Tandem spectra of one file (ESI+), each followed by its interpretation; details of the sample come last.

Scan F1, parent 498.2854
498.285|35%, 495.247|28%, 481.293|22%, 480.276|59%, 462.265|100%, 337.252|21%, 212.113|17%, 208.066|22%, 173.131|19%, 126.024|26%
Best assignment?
Ion formula probably C26H44NO6S+. A better scan would help confirm this. tR 341 s.
Assigned peaks: 173.131 C13H17+ | 208.066 C7H14NO4S+ | 212.113 C7H18NO6+ | 462.265 C26H40NO4S+ loss of 2 H2O | 480.276 C26H42NO5S+ loss of H2O | 498.285 C26H44NO6S+ precursor

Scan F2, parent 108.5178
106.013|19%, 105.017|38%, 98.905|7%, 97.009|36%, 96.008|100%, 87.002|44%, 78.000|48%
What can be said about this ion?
Not annotated. tR 383 s.

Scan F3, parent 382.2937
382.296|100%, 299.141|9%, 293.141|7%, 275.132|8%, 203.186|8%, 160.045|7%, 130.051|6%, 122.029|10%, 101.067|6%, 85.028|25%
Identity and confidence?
Ion formula probably C22H40NO4+. A better scan would help confirm this. tR 367 s.

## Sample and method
Organism: Mus musculus
Mass spectrometer: maXis
Study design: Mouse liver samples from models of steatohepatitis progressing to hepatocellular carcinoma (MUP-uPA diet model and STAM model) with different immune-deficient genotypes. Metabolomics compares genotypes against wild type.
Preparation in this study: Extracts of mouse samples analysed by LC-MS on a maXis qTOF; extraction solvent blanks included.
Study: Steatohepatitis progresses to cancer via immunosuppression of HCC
Keywords: HCC, NAFLD, NASH
